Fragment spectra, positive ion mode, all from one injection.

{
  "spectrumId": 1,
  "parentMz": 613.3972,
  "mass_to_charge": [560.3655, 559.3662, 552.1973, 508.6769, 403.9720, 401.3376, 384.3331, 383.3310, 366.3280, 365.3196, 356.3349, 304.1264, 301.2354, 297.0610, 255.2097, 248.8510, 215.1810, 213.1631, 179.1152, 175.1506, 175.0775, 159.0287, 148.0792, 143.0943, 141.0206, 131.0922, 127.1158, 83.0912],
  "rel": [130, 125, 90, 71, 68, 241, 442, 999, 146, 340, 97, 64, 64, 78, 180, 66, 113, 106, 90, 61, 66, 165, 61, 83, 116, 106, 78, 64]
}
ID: Likely formula C33H56O10 ([M+H]+, ion C33H57O10+). Estimated probability 0.80. Observed at 4.8 min.
Fragment ions: m/z 559.3662 C33H51O7+ loss of 3 H2O; m/z 383.3310 C27H43O+; m/z 301.2354 C17H33O4+; m/z 297.0610 C13H13O8+; m/z 255.2097 C19H27+; m/z 215.1810 C16H23+; m/z 213.1631 C16H21+; m/z 159.0287 C6H7O5+
Chance of each structure for C33H56O10 [M+H]+: cholestane-3,7,12,25-tetrol-3-glucuronide, CC(CCCC(C)(C)O)C1CCC2C3C(O)CC4CC(OC5OC(C(=O)O)C(O)C(O)C5O)CCC4(C)C3CC(O)C12C 0.22; CC(CO)CCCC(C)C1CCC2C3C(O)CC4CC(OC5OC(C(=O)O)C(O)C(O)C5O)CCC4(C)C3CC(O)C12C (in silico) 0.03; none of these 0.75

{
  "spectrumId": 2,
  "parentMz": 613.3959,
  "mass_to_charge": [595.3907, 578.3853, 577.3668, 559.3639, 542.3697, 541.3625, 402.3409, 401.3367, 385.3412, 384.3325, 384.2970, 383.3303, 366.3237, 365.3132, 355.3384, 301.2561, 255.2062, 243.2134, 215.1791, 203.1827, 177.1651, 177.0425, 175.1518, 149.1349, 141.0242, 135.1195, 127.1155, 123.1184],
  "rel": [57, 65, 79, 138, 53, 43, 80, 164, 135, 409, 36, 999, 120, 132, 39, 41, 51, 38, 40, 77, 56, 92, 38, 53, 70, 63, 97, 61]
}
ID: Likely formula C33H56O10 ([M+H]+, ion C33H57O10+). This scan alone may not settle the call. Estimated probability 0.75. Observed at 4.8 min.
Fragment ions: m/z 559.3639 C33H51O7+ loss of 3 H2O; m/z 383.3303 C27H43O+; m/z 215.1791 C16H23+; m/z 177.1651 C13H21+
Chance of each structure for C33H56O10 [M+H]+: cholestane-3,7,12,25-tetrol-3-glucuronide, CC(CCCC(C)(C)O)C1CCC2C3C(O)CC4CC(OC5OC(C(=O)O)C(O)C(O)C5O)CCC4(C)C3CC(O)C12C 0.31; CC(CO)CCCC(C)C1CCC2C3C(O)CC4CC(OC5OC(C(=O)O)C(O)C(O)C5O)CCC4(C)C3CC(O)C12C (in silico) 0.03; CC(C)CC(CC(C)C1CCC2C3C(O)CC4CC(O)CCC4(C)C3CC(O)C12C)OC1OC(C(=O)O)C(O)C(O)C1O 0.03; none of these 0.63

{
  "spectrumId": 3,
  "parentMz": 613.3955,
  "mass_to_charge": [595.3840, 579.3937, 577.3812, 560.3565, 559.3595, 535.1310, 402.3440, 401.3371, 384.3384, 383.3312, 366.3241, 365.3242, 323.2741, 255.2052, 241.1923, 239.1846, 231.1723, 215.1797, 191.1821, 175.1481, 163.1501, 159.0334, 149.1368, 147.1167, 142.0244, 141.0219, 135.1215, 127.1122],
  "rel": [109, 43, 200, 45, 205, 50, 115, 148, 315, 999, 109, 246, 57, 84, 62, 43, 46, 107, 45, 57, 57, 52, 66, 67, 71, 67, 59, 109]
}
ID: Tentatively cholestane-3,7,12,25-tetrol-3-glucuronide, CC(CCCC(C)(C)O)C1CCC2C3C(O)CC4CC(OC5OC(C(=O)O)C(O)C(O)C5O)CCC4(C)C3CC(O)C12C or a related isomer (C33H56O10, [M+H]+). Class: Steroids and steroid derivatives. Estimated probability 0.51. Observed at 4.8 min.
Fragment ions: m/z 595.3840 C33H55O9+ loss of H2O; m/z 559.3595 C33H51O7+ loss of 3 H2O; m/z 383.3312 C27H43O+; m/z 323.2741 C24H35+; m/z 215.1797 C16H23+; m/z 175.1481 C13H19+; m/z 147.1167 C11H15+; m/z 127.1122 C8H15O+
Chance of each structure for C33H56O10 [M+H]+: cholestane-3,7,12,25-tetrol-3-glucuronide, CC(CCCC(C)(C)O)C1CCC2C3C(O)CC4CC(OC5OC(C(=O)O)C(O)C(O)C5O)CCC4(C)C3CC(O)C12C 0.19; none of these 0.81

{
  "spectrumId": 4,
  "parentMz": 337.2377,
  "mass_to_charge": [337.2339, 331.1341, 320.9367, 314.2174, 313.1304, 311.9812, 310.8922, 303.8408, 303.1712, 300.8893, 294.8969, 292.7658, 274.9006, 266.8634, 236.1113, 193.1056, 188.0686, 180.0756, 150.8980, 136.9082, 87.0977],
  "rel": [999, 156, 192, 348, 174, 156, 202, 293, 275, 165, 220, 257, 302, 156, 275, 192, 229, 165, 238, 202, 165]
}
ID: Best ion formula, uncertain: C20H33O4+. This scan alone may not settle the call. Observed at 4.9 min.

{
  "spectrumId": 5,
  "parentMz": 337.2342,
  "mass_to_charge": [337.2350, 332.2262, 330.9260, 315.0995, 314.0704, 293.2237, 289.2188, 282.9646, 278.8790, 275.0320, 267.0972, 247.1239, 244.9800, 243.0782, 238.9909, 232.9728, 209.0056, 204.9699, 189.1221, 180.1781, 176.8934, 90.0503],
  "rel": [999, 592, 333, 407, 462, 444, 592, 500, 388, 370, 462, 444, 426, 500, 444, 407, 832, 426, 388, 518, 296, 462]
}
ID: Best ion formula, uncertain: C18H34NaO4+. This ion alone may not settle the call. Observed at 4.9 min.

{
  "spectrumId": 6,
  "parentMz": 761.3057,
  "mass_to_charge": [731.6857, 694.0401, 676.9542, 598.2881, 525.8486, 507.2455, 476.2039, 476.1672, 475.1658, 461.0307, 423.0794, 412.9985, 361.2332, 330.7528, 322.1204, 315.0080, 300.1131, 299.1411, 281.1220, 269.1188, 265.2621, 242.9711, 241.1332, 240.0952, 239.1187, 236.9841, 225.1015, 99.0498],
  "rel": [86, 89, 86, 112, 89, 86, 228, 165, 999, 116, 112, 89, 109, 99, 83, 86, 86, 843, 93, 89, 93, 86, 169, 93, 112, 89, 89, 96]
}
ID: Best ion formula, uncertain: C39H45N4O12+. Estimated probability 0.64. Observed at 4.9 min.
Fragment ions: m/z 361.2332 C17H33N2O6+; m/z 300.1131 C19H14N3O+; m/z 269.1188 C17H17O3+; m/z 265.2621 C17H33N2+; m/z 241.1332 C15H17N2O+; m/z 239.1187 C15H15N2O+; m/z 225.1015 C14H13N2O+
Chance of each structure for C39H44N4O12 [M+H]+: Bilirubin glucuronide, C=CC1=C(C)C(=Cc2[nH]c(Cc3[nH]c(C=C4NC(=O)C(C)=C4C=C)c(C)c3CCC(=O)O)c(CCC(=O)OC3OC(C(=O)O)C(O)C(O)C3O)c2C)NC1=O 0.22; mono(glucosyluronic acid)bilirubin, C=CC1=C(C)C(=Cc2[nH]c(Cc3[nH]c(C=C4NC(=O)C(C)=C4C=C)c(C)c3CCC(=O)OC3OC(C(=O)O)C(O)C(O)C3O)c(CCC(=O)O)c2C)NC1=O 0.14; C=CC1=C(C)C(=Cc2[nH]c(Cc3[nH]c(C=C4NC(=O)C(C)=C4C=C)c(C)c3CCC(=O)OC3C(O)C(O)OC(C(=O)O)C3O)c(CCC(=O)O)c2C)NC1=O 0.06; C=CC1=C(C)C(=Cc2[nH]c(Cc3[nH]c(C=C4NC(=O)C(C)=C4C=C)c(C)c3CCC(=O)O)c(CCC(=O)OC3C(O)OC(C(=O)O)C(O)C3O)c2C)NC1=O 0.05; C=CC1=C(C)C(=CC2=NC(Cc3[nH]c(C=C4NC(=O)C(C)=C4C=C)c(C)c3CCC(=O)OC3OC(C(=O)O)C(O)C(O)C3O)C(CCC(=O)O)=C2C)NC1=O 0.04; none of these 0.49

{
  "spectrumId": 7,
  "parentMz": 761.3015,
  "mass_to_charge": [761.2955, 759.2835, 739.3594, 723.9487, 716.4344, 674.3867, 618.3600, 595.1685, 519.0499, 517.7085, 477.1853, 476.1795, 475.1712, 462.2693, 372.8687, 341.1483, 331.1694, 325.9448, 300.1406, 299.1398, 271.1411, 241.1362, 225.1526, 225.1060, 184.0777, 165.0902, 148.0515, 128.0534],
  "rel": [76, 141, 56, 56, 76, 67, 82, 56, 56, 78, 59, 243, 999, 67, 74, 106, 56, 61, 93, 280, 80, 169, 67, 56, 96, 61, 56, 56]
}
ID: Likely formula C39H44N4O12 ([M+H]+, ion C39H45N4O12+). This scan alone may not settle the call. Estimated probability 0.72. Observed at 4.9 min.
Fragment ions: m/z 761.2955 precursor; m/z 595.1685 C28H27N4O11+; m/z 299.1398 C17H19N2O3+; m/z 165.0902 C10H13O2+; m/z 148.0515 C7H6N3O+
Chance of each structure for C39H44N4O12 [M+H]+: Bilirubin glucuronide, C=CC1=C(C)C(=Cc2[nH]c(Cc3[nH]c(C=C4NC(=O)C(C)=C4C=C)c(C)c3CCC(=O)O)c(CCC(=O)OC3OC(C(=O)O)C(O)C(O)C3O)c2C)NC1=O 0.15; mono(glucosyluronic acid)bilirubin, C=CC1=C(C)C(=Cc2[nH]c(Cc3[nH]c(C=C4NC(=O)C(C)=C4C=C)c(C)c3CCC(=O)OC3OC(C(=O)O)C(O)C(O)C3O)c(CCC(=O)O)c2C)NC1=O 0.08; C=CC1=C(C)C(=Cc2[nH]c(Cc3[nH]c(C=C4NC(=O)C(C)=C4C=C)c(C)c3CCC(=O)O)c(CCC(=O)OC3C(O)OC(C(=O)O)C(O)C3O)c2C)NC1=O 0.04; C=CC1=C(C)C(=Cc2[nH]c(Cc3[nH]c(C=C4NC(=O)C(C)=C4C=C)c(C)c3CCC(=O)OC3C(O)C(O)OC(C(=O)O)C3O)c(CCC(=O)O)c2C)NC1=O 0.03; none of these 0.70

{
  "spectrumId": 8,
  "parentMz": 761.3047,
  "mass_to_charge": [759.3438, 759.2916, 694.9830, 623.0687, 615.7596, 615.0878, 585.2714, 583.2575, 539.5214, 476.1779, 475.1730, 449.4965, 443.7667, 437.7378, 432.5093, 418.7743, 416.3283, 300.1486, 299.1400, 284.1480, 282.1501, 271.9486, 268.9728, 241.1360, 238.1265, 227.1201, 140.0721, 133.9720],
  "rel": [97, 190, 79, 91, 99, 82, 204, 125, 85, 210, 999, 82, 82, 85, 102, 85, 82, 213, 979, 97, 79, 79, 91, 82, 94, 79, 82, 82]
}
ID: Best ion formula, uncertain: C39H45N4O12+. Estimated probability 0.55. Observed at 4.9 min.
Fragment ions: m/z 585.2714 C33H37N4O6+; m/z 300.1486 C20H18N3+; m/z 299.1400 C17H19N2O3+; m/z 282.1501 C18H20NO2+; m/z 133.9720 C2NO6+
Chance of each structure for C39H44N4O12 [M+H]+: Bilirubin glucuronide, C=CC1=C(C)C(=Cc2[nH]c(Cc3[nH]c(C=C4NC(=O)C(C)=C4C=C)c(C)c3CCC(=O)O)c(CCC(=O)OC3OC(C(=O)O)C(O)C(O)C3O)c2C)NC1=O 0.22; mono(glucosyluronic acid)bilirubin, C=CC1=C(C)C(=Cc2[nH]c(Cc3[nH]c(C=C4NC(=O)C(C)=C4C=C)c(C)c3CCC(=O)OC3OC(C(=O)O)C(O)C(O)C3O)c(CCC(=O)O)c2C)NC1=O 0.08; C=CC1=C(C)C(=CC2=NC(Cc3[nH]c(C=C4NC(=O)C(C)=C4C=C)c(C)c3CCC(=O)OC3OC(C(=O)O)C(O)C(O)C3O)C(CCC(=O)O)=C2C)NC1=O 0.05; none of these 0.65

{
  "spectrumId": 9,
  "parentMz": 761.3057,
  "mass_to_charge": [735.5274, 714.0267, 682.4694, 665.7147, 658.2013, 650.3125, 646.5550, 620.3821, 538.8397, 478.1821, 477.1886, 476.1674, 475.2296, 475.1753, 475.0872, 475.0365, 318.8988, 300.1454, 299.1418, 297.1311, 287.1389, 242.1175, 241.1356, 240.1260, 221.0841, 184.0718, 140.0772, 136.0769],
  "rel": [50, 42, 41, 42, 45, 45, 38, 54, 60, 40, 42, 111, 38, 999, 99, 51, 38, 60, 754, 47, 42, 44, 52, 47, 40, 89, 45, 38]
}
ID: Best ion formula, uncertain: C39H45N4O12+. Estimated probability 0.56. Observed at 4.9 min.
Fragment ions: m/z 658.2013 C34H32N3O11+; m/z 475.0365 C18H11N4O12+; m/z 287.1389 C16H19N2O3+; m/z 242.1175 C15H16NO2+; m/z 241.1356 C15H17N2O+; m/z 184.0718 C7H10N3O3+
Chance of each structure for C39H44N4O12 [M+H]+: Bilirubin glucuronide, C=CC1=C(C)C(=Cc2[nH]c(Cc3[nH]c(C=C4NC(=O)C(C)=C4C=C)c(C)c3CCC(=O)O)c(CCC(=O)OC3OC(C(=O)O)C(O)C(O)C3O)c2C)NC1=O 0.22; mono(glucosyluronic acid)bilirubin, C=CC1=C(C)C(=Cc2[nH]c(Cc3[nH]c(C=C4NC(=O)C(C)=C4C=C)c(C)c3CCC(=O)OC3OC(C(=O)O)C(O)C(O)C3O)c(CCC(=O)O)c2C)NC1=O 0.11; C=CC1=C(C)C(=CC2=NC(Cc3[nH]c(C=C4NC(=O)C(C)=C4C=C)c(C)c3CCC(=O)OC3OC(C(=O)O)C(O)C(O)C3O)C(CCC(=O)O)=C2C)NC1=O 0.07; C=CC1=C(C)C(=Cc2[nH]c(Cc3[nH]c(C=C4NC(=O)C(C)=C4C=C)c(C)c3CCC(=O)O)c(CCC(=O)OC3C(O)OC(C(=O)O)C(O)C3O)c2C)NC1=O 0.04; none of these 0.56

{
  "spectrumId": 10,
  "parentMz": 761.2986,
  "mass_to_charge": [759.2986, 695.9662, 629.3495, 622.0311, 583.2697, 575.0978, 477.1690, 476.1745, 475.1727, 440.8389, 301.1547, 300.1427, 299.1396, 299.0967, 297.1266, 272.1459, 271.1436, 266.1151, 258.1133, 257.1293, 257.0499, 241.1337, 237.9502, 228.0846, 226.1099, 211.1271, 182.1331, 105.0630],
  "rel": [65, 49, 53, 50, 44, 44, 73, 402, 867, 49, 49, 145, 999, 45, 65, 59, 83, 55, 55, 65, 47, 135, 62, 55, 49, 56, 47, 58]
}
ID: Tentatively C=CC1=C(C)C(=Cc2[nH]c(Cc3[nH]c(C=C4NC(=O)C(C)=C4C=C)c(C)c3CCC(=O)O)c(CCC(=O)OC3C(O)OC(C(=O)O)C(O)C3O)c2C)NC1=O or a related isomer (C39H44N4O12, [M+H]+). Class: Tetrapyrroles and derivatives. Estimated probability 0.51. Observed at 5.1 min.
Fragment ions: m/z 575.0978 C28H19N2O12+; m/z 301.1547 C17H21N2O3+; m/z 299.1396 C17H19N2O3+; m/z 297.1266 C22H17O+; m/z 272.1459 C8H22N3O7+; m/z 271.1436 C16H19N2O2+; m/z 258.1133 C15H16NO3+; m/z 257.1293 C15H17N2O2+; m/z 241.1337 C15H17N2O+
Chance of each structure for C39H44N4O12 [M+H]+: Bilirubin glucuronide, C=CC1=C(C)C(=Cc2[nH]c(Cc3[nH]c(C=C4NC(=O)C(C)=C4C=C)c(C)c3CCC(=O)O)c(CCC(=O)OC3OC(C(=O)O)C(O)C(O)C3O)c2C)NC1=O 0.22; mono(glucosyluronic acid)bilirubin, C=CC1=C(C)C(=Cc2[nH]c(Cc3[nH]c(C=C4NC(=O)C(C)=C4C=C)c(C)c3CCC(=O)OC3OC(C(=O)O)C(O)C(O)C3O)c(CCC(=O)O)c2C)NC1=O 0.13; C=CC1=C(C)C(=Cc2[nH]c(Cc3[nH]c(C=C4NC(=O)C(C)=C4C=C)c(C)c3CCC(=O)O)c(CCC(=O)OC3C(O)OC(C(=O)O)C(O)C3O)c2C)NC1=O 0.12; C=CC1=C(C)C(=Cc2[nH]c(Cc3[nH]c(C=C4NC(=O)C(C)=C4C=C)c(C)c3CCC(=O)OC3C(O)C(O)OC(C(=O)O)C3O)c(CCC(=O)O)c2C)NC1=O 0.04; C=CC1=C(C)C(=Cc2[nH]c(Cc3[nH]c(C=C4NC(=O)C(C)=C4C=C)c(C)c3CCC(=O)O)c(CCC(=O)OC3C(O)C(O)OC(C(=O)O)C3O)c2C)NC1=O 0.03; none of these 0.46

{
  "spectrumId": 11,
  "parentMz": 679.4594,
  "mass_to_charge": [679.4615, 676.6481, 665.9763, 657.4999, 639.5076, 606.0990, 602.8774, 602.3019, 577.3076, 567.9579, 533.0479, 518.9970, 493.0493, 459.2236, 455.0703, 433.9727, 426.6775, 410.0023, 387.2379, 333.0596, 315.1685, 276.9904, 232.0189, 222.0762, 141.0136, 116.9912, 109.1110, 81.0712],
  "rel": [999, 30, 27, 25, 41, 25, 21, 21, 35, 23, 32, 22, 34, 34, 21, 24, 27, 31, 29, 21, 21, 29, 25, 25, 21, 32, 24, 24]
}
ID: Best ion formula, uncertain: C33H68NaO12+. This ion alone may not settle the call. Observed at 5.1 min.

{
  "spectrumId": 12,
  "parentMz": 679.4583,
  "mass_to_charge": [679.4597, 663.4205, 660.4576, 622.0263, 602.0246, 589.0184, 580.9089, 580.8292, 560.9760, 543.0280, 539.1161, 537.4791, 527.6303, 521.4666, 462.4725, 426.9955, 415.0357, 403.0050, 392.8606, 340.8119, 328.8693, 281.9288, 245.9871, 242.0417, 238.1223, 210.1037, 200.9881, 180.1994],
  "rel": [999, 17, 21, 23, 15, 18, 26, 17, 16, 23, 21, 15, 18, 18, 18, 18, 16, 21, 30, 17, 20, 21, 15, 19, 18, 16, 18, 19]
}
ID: Best ion formula, uncertain: C33H68NaO12+. This ion alone may not settle the call. Observed at 5.1 min.

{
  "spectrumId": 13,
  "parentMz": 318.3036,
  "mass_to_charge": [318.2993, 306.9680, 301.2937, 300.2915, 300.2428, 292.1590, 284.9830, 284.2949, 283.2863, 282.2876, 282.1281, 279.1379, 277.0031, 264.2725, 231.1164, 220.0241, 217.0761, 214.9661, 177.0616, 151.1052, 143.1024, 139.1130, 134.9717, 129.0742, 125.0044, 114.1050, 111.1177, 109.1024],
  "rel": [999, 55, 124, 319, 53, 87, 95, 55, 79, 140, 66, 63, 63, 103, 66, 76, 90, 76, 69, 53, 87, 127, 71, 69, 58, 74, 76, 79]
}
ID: Precursor loses H2O to 300.2915, 3 H2O to 264.2725. Observed at 5.3 min.

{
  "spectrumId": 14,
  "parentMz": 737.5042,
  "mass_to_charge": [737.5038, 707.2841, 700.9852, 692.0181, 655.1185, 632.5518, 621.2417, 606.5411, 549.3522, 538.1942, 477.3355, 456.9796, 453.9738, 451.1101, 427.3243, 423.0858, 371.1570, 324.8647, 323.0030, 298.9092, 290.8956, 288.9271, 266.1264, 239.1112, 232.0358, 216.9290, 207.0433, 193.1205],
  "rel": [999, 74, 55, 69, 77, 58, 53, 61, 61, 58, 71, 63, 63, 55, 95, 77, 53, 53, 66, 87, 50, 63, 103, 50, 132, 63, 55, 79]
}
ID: Ion formula C36H74NaO13+; adduct and structure open. This ion alone may not settle the call. Observed at 5.4 min.

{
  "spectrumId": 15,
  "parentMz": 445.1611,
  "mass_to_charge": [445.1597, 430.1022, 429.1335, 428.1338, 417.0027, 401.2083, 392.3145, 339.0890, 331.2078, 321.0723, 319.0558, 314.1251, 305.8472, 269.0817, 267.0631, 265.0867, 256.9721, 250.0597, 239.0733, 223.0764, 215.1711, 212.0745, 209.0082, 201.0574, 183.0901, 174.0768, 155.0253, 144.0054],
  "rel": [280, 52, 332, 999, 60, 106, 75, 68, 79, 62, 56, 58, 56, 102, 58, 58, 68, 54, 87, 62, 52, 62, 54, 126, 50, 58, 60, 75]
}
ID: Best ion formula, uncertain: C22H25N2O8+. Estimated probability 0.53. Observed at 5.6 min.
Fragment ions: m/z 445.1597 precursor; m/z 428.1338 C22H22NO8+ loss of NH3; m/z 339.0890 C19H15O6+; m/z 321.0723 C14H13N2O7+; m/z 319.0558 C14H11N2O7+; m/z 314.1251 C14H20NO7+; m/z 269.0817 C16H13O4+; m/z 267.0631 C11H11N2O6+; m/z 265.0867 C17H13O3+; m/z 223.0764 C15H11O2+; m/z 209.0082 C9H5O6+; m/z 174.0768 C7H12NO4+

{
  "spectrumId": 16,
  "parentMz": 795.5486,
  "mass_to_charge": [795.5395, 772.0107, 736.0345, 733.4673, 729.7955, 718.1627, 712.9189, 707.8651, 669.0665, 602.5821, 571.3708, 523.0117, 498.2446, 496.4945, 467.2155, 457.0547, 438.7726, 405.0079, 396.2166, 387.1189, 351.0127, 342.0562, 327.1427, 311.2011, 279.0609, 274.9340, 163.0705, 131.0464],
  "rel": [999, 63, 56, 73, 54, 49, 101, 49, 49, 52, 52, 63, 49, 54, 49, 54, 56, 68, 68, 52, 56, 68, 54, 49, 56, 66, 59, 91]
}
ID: Best ion formula, uncertain: C39H80NaO14+. This ion alone may not settle the call. Observed at 5.6 min.

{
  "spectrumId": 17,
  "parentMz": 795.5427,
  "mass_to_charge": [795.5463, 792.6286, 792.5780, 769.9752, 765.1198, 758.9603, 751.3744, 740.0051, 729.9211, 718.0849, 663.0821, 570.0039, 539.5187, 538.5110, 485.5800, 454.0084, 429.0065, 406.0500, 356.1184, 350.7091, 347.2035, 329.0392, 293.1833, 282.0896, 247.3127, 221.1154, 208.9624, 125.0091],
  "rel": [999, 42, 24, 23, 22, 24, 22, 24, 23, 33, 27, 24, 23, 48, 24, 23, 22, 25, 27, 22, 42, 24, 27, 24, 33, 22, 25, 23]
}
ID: Best ion formula, uncertain: C39H80NaO14+. This ion alone may not settle the call. Observed at 5.7 min.

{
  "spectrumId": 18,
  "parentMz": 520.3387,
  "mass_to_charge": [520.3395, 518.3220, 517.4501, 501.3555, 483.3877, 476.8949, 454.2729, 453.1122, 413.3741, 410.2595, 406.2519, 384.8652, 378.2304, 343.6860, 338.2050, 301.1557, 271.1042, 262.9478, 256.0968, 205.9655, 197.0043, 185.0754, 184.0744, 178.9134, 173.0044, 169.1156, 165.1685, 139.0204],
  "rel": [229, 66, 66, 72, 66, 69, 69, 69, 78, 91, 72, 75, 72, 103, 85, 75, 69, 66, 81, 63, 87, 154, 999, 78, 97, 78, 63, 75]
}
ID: Tentatively the lipid LPC 18:2 (C26H50NO7P, [M+H]+). Estimated probability 0.56. Observed at 5.7 min.
Fragment ions: m/z 520.3395 precursor; m/z 454.2729 C24H41NO5P+ loss of C2H10O2; m/z 406.2519 C23H37NO3P+; m/z 301.1557 C15H26O4P+

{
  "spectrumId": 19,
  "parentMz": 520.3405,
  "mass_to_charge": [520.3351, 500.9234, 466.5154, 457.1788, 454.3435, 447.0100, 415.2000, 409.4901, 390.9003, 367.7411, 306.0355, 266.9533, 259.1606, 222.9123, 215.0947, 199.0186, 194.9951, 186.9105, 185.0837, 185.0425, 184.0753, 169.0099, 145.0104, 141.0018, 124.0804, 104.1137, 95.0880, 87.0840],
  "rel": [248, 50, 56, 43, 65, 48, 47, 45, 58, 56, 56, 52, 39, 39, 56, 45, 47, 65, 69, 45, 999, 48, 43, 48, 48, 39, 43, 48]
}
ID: Tentatively the lipid LPC 18:2 (C26H50NO7P, [M+H]+). Estimated probability 0.58. Observed at 5.7 min.
Fragment ions: m/z 520.3351 precursor; m/z 184.0753 C12H10NO+

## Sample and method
Sample origin: Homo sapiens
MS platform: impact
Preparation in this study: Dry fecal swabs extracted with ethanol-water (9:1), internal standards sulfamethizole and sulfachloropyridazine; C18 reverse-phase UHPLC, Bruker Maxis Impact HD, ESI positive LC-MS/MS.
Sample: method: C18 reverse phase, ESI positive, Maxis Impact HD; extract: ethanol-water (9:1); clinical group: healthy; time: day 24; material: feces
Dataset: Malawi Legume Study
MassIVE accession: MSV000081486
